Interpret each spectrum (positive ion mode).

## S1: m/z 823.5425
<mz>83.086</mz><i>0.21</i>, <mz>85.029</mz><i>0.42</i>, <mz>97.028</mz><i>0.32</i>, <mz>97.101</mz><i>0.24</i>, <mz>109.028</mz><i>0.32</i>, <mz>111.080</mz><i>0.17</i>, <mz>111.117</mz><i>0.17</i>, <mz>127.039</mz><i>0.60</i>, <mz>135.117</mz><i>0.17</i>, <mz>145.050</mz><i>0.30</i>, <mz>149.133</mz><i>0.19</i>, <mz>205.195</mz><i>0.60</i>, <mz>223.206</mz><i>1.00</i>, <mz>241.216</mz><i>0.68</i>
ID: Tentative composition C40H80NaO15+. This ion alone may not settle the call. RT 326 s.
Peaks: 83.086 C6H11+; 85.029 C4H5O2+; 97.028 C5H5O2+; 97.101 C7H13+; 109.028 C6H5O2+; 111.080 C7H11O+; 111.117 C8H15+; 127.039 C6H7O3+; 135.117 C10H15+; 145.050 C6H9O4+; 149.133 C11H17+; 205.195 C15H25+; 223.206 C15H27O+; 241.216 C15H29O2+

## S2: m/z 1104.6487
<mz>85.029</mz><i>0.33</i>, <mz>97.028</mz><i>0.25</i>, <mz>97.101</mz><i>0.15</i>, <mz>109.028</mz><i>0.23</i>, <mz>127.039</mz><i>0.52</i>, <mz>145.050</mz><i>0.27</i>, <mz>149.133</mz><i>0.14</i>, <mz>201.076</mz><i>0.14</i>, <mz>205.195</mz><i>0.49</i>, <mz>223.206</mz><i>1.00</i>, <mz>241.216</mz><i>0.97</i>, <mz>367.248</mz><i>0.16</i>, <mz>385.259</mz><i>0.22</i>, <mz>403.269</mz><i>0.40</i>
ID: Fragments with one fitting formula: 149.133 C11H17+, 97.101 C7H13+, 85.029 C4H5O2+. RT 326 s.

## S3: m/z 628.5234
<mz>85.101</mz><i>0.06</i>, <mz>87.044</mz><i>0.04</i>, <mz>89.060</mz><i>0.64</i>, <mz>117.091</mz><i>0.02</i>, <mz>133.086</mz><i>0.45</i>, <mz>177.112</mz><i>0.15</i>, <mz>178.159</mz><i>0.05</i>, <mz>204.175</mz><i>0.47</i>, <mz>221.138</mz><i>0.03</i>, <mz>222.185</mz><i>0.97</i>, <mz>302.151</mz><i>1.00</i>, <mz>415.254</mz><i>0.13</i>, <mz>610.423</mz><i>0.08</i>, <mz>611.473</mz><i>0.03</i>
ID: Fragments with one fitting formula: 89.060 C4H9O2+, 85.101 C6H13+. Possible markers: 89.060 (polyethylene glycol unit). RT 341 s.

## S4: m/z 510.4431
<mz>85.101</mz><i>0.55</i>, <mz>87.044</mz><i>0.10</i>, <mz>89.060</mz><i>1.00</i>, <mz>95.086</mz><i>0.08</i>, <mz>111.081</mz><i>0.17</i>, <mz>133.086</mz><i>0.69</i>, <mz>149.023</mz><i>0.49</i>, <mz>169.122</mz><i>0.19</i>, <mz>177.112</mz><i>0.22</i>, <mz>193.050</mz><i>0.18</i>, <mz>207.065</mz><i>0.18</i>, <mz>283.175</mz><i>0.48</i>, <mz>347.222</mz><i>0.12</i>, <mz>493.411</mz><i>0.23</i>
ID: Fragments with one fitting formula: 95.086 C7H11+, 89.060 C4H9O2+, 87.044 C4H7O2+, 85.101 C6H13+. Possible markers: 89.060 (polyethylene glycol unit). RT 342 s.

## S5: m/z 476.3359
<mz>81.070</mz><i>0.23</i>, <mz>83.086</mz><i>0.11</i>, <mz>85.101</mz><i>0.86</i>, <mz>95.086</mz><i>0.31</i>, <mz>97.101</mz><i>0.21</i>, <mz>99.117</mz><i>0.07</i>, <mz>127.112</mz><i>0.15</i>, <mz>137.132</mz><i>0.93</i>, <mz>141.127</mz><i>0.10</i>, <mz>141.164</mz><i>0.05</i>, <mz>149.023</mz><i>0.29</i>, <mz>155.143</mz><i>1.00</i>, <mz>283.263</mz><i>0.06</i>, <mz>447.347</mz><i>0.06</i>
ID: Fragments with one fitting formula: 141.164 C10H21+, 137.132 C10H17+, 99.117 C7H15+, 97.101 C7H13+, 95.086 C7H11+, 85.101 C6H13+, 83.086 C6H11+, 81.070 C6H9+. Candidate ion formulas, none certain: C28H46NO5+ (score 0.44, explains 95%). RT 347 s.

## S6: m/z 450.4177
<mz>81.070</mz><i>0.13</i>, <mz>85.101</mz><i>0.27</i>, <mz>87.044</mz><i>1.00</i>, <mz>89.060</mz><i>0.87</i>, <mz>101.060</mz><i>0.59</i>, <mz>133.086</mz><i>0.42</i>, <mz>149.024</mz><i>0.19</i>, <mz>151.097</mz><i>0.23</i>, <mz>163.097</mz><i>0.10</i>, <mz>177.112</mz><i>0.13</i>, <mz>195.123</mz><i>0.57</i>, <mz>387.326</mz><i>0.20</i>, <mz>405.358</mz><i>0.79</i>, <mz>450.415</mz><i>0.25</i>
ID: Ion C25H56NO5+, likely [M+NH4]+ of C25H52O5; structure open. This scan alone may not settle the call. RT 351 s.
Candidates for C25H52O5 [M+NH4]+, with the chance of each: CCCCCCCCCCCCCOCC(C)OCC(C)OCC(C)OCC(C)O (in silico) 0.12; other 0.88
Peaks: 81.070 C6H9+; 85.101 C6H13+; 87.044 C4H7O2+; 101.060 C5H9O2+; 151.097 C6H15O4+; 163.097 C7H15O4+; 195.123 C8H19O5+; 405.358 C23H49O5+ loss of C2H7N; 450.415 C25H56NO5+ (precursor)

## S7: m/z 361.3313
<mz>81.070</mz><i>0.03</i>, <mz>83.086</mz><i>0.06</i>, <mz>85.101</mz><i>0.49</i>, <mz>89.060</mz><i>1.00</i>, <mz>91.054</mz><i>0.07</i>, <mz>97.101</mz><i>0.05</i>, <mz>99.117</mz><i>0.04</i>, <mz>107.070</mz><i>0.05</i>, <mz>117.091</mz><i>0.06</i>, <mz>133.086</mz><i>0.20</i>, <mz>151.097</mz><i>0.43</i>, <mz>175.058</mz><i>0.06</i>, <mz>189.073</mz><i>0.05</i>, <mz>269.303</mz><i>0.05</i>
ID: Likely 2-[2-(2-pentadecoxyethoxy)ethoxy]ethanol, CCCCCCCCCCCCCCCOCCOCCOCCO or a close isomer (C21H44O4, [M+H]+). RT 352 s.
Candidates for C21H44O4 [M+H]+, with the chance of each: 2-[2-(2-pentadecoxyethoxy)ethoxy]ethanol, CCCCCCCCCCCCCCCOCCOCCOCCO 0.73; other 0.27
Peaks: 83.086 C6H11+; 85.101 C6H13+; 91.054 C7H7+; 97.101 C7H13+; 107.070 C4H11O3+; 117.091 C6H13O2+; 151.097 C6H15O4+

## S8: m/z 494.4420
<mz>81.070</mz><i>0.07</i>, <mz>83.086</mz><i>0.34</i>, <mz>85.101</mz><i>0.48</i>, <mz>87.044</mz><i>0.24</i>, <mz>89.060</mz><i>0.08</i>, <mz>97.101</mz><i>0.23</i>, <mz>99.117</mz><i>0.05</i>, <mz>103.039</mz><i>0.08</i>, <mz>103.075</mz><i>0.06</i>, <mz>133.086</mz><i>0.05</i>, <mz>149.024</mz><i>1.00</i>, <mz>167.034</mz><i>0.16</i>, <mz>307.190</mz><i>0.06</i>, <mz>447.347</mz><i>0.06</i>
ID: Tentative composition C27H60NO6+. This scan alone may not settle the call. RT 352 s.
Candidates for C27H56O6 [M+NH4]+, with the chance of each: CCCCCCCCCCCCCCCCCOCCOCCOCCOCCOCCO 0.08; CCCCCCCCCCCCCOCCOCCOCCOCCOCCOCCCC 0.05; other 0.87
Peaks: 81.070 C6H9+; 83.086 C6H11+; 85.101 C6H13+; 87.044 C4H7O2+; 97.101 C7H13+; 99.117 C7H15+; 103.039 C4H7O3+; 103.075 C5H11O2+

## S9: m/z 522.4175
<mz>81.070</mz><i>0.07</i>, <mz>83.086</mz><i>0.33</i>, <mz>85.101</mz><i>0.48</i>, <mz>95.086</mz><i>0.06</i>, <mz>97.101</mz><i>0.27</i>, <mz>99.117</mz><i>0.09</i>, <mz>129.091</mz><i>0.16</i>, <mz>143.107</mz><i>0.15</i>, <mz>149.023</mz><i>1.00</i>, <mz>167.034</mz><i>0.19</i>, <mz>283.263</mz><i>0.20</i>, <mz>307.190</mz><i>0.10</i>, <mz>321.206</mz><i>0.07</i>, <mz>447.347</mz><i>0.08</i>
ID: Fragments with one fitting formula: 143.107 C8H15O2+, 99.117 C7H15+, 97.101 C7H13+, 95.086 C7H11+, 85.101 C6H13+, 83.086 C6H11+, 81.070 C6H9+. RT 352 s.

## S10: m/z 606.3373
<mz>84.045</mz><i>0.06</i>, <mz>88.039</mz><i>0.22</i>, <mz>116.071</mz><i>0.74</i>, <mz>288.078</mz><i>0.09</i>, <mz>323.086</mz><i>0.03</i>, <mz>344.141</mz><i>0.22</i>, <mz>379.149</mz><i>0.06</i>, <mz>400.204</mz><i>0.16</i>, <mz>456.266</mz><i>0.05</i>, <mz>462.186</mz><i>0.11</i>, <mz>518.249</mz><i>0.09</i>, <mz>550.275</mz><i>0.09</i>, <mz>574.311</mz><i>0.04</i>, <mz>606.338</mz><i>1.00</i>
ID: Precursor loses C4H8 to 550.275. Fragments with one fitting formula: 116.071 C5H10NO2+, 88.039 C3H6NO2+, 84.045 C4H6NO+. RT 355 s.

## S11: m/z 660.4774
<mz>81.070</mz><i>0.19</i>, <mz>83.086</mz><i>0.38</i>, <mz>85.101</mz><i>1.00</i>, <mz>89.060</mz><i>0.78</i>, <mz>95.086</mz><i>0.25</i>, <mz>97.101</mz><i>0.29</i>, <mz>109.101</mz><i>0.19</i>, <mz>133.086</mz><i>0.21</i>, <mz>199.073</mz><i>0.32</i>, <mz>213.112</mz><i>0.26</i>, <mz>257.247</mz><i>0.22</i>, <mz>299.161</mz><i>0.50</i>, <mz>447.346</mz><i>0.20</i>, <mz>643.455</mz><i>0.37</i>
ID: Fragments with one fitting formula: 109.101 C8H13+, 97.101 C7H13+, 95.086 C7H11+, 89.060 C4H9O2+, 85.101 C6H13+, 83.086 C6H11+, 81.070 C6H9+. Possible markers: 89.060 (polyethylene glycol unit). RT 355 s.

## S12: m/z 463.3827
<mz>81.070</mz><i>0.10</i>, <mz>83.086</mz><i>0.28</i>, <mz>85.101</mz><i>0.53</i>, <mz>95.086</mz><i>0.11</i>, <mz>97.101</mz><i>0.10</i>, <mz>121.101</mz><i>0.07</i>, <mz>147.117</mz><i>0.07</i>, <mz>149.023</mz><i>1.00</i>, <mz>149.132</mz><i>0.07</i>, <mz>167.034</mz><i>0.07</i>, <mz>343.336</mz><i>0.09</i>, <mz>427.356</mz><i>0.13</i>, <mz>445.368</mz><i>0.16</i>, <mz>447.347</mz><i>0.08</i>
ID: Fragments with one fitting formula: 149.132 C11H17+, 147.117 C11H15+, 121.101 C9H13+, 97.101 C7H13+, 95.086 C7H11+, 85.101 C6H13+, 83.086 C6H11+, 81.070 C6H9+. Candidate ion formulas, none certain: C26H55O4S+ (score 0.16, explains 85%). RT 355 s.

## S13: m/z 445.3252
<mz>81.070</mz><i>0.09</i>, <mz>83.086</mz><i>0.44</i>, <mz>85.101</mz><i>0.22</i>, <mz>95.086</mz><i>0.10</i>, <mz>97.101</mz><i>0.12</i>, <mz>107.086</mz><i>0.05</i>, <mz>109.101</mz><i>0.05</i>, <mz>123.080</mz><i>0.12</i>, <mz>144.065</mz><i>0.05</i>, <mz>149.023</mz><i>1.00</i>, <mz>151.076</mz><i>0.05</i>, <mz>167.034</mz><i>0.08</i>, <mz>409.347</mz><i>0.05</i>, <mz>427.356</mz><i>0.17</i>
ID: Fragments with one fitting formula: 109.101 C8H13+, 97.101 C7H13+, 95.086 C7H11+, 85.101 C6H13+, 83.086 C6H11+, 81.070 C6H9+. RT 356 s.

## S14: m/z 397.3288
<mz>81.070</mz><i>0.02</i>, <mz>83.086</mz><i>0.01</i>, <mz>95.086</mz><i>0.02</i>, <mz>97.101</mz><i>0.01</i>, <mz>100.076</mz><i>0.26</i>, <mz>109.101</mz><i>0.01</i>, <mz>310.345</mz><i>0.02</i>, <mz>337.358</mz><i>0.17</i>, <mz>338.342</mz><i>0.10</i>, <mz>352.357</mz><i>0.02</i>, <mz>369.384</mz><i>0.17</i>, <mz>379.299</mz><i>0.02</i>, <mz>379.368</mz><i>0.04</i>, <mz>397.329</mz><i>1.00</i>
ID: Tentative composition C22H46NaO4+. This ion alone may not settle the call. RT 360 s.

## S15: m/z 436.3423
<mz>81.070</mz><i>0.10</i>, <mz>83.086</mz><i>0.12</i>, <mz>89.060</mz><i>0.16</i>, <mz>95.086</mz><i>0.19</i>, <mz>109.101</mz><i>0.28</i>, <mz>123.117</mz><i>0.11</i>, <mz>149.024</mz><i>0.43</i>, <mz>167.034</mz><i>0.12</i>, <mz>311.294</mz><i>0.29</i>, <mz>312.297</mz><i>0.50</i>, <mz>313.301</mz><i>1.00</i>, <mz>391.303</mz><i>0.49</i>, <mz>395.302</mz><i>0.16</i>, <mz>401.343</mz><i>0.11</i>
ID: Tentative composition C26H46NO4+. RT 361 s.

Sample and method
Source: Amycolatopsis
Acquired on: Q-Exactive
Study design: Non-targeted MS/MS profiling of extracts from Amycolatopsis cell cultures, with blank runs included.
Preparation in this study: Cell culture extracts analysed by LC-MS/MS on a Q-Exactive instrument.
Material: cell culture extract
Method: Q-Exactive LC-MS/MS
Dataset: Amycolatopsis Extracts
Repository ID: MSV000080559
